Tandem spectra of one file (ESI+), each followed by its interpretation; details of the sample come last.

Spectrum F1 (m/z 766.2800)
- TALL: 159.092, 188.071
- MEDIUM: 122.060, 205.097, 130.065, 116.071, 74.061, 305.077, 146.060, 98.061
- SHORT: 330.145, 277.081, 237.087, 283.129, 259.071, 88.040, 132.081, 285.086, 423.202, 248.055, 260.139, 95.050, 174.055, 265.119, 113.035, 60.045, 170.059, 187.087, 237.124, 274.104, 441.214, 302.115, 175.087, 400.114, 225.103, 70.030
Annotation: By mass alone: 159.092 C10H11N2+, 132.081 C9H10N+, 130.065 C9H8N+, 116.071 C5H10NO2+, 98.061 C5H8NO+, 88.040 C3H6NO2+, 74.061 C3H8NO+. Often a marker: 159.092 (tryptophan immonium), 130.065 (indole methylene); isomers are possible. No confident formula. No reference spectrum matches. RT 2772 s.

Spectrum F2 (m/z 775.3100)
- TALL: 159.092 [C10H11N2+], 188.071 [C11H10NO2+]
- MEDIUM: 205.097 [C11H13N2O2+], 122.060 [C7H8NO+], 74.061 [C3H8NO+], 116.071 [C5H10NO2+], 305.077 [C14H13N2O6+], 130.065 [C9H8N+], 146.060 [C9H8NO+], 98.061 [C5H8NO+]
- SHORT: 330.144, 259.072 [C13H11N2O4+], 132.081 [C9H10N+], 277.082 [C13H13N2O5+], 237.087 [C11H13N2O4+], 423.202, 88.040 [C3H6NO2+], 283.130, 285.086, 260.140 [C14H18N3O2+], 265.118 [C13H17N2O4+], 225.103, 187.087, 103.051, 170.058, 160.095, 237.124, 302.114, 417.143, 274.103, 60.045, 219.077, 113.035, 173.057, 288.133, 441.215
Annotation: Tentative composition C42H43N6O9+. RT 2773 s.
Ranked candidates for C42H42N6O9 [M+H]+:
- O=C(NC(Cc1c[nH]c2ccccc12)C(=O)O)C1CC(C(=O)NC(Cc2c[nH]c3ccccc23)C(=O)O)CC(C(=O)NC(Cc2c[nH]c3ccccc23)C(=O)O)C1 11%
- something else 89%

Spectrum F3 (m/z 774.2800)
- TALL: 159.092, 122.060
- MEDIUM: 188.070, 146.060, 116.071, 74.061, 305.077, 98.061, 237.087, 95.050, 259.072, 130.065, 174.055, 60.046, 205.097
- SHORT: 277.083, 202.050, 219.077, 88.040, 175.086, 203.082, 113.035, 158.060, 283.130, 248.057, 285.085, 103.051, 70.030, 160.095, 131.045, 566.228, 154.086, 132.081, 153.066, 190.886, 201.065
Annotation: By mass alone: 159.092 C10H11N2+, 130.065 C9H8N+, 116.071 C5H10NO2+, 98.061 C5H8NO+, 95.050 C6H7O+, 88.040 C3H6NO2+, 74.061 C3H8NO+, 70.030 C3H4NO+, 60.046 C2H6NO+. Often a marker: 159.092 (tryptophan immonium), 130.065 (indole methylene); isomers are possible. No confident formula. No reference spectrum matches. RT 2773 s.

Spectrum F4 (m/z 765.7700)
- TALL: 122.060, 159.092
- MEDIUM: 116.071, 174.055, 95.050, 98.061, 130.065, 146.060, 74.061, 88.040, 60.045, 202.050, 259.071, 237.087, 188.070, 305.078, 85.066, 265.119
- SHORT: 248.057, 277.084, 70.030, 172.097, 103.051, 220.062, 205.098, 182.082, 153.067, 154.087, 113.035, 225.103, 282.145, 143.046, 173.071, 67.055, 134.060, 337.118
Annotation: By mass alone: 159.092 C10H11N2+, 130.065 C9H8N+, 116.071 C5H10NO2+, 98.061 C5H8NO+, 95.050 C6H7O+, 88.040 C3H6NO2+, 85.066 C5H9O+, 74.061 C3H8NO+, 70.030 C3H4NO+, 60.045 C2H6NO+. Often a marker: 159.092 (tryptophan immonium), 130.065 (indole methylene); isomers are possible. No confident formula. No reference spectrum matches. RT 2774 s.

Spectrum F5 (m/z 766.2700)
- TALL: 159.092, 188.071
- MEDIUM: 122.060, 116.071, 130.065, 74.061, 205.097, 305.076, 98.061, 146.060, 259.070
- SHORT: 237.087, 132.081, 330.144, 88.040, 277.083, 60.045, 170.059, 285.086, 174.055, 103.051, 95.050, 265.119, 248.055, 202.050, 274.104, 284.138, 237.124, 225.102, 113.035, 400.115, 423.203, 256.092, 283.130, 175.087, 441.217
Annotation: By mass alone: 159.092 C10H11N2+, 132.081 C9H10N+, 130.065 C9H8N+, 116.071 C5H10NO2+, 98.061 C5H8NO+, 95.050 C6H7O+, 88.040 C3H6NO2+, 74.061 C3H8NO+, 60.045 C2H6NO+. Often a marker: 159.092 (tryptophan immonium), 130.065 (indole methylene); isomers are possible. No confident formula. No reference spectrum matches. RT 2775 s.

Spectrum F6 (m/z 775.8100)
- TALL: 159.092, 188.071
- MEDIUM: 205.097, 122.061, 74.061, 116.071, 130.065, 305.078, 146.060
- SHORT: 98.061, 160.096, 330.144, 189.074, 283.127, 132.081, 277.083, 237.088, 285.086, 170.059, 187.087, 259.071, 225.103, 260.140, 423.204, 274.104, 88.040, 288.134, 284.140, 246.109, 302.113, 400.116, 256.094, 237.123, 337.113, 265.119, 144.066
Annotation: By mass alone: 159.092 C10H11N2+, 132.081 C9H10N+, 130.065 C9H8N+, 122.061 C7H8NO+, 116.071 C5H10NO2+, 98.061 C5H8NO+, 74.061 C3H8NO+. Often a marker: 159.092 (tryptophan immonium); isomers are possible. No confident formula. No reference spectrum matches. RT 2776 s.

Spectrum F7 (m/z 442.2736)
- TALL: 177.066 [C9H9N2O2+], 410.241, 442.273 [precursor]
- MEDIUM: 334.202 [C19H28NO4+], 219.077 [C11H11N2O3+], 424.260 [C25H34N3O3+ loss of H2O]
- SHORT: 406.213, 392.231, 318.203, 175.087 [C10H11N2O+], 410.862, 224.201 [C14H26NO+], 316.191 [C19H26NO3+], 310.779, 396.266 [C24H34N3O2+ loss of CH2O2], 364.233, 64.005
Annotation: Tentative composition C25H36N3O4+. A better scan would help confirm this. RT 2794 s.

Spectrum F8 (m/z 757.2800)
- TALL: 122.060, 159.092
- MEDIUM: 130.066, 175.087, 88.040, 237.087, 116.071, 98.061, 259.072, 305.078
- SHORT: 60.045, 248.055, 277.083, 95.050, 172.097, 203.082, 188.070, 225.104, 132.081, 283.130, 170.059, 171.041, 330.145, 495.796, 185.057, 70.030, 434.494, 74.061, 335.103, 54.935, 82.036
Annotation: By mass alone: 159.092 C10H11N2+, 132.081 C9H10N+, 130.066 C9H8N+, 116.071 C5H10NO2+, 98.061 C5H8NO+, 95.050 C6H7O+, 88.040 C3H6NO2+, 60.045 C2H6NO+. Often a marker: 159.092 (tryptophan immonium), 130.066 (indole methylene); isomers are possible. No confident formula. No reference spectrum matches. RT 2818 s.

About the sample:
Organism or sample type: Streptomyces coelicolor
Mass spectrometer: Diones UltiMate 3000
Preparation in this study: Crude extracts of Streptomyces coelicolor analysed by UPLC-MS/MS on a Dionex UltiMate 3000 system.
Data set: Streptomyces data August 2019
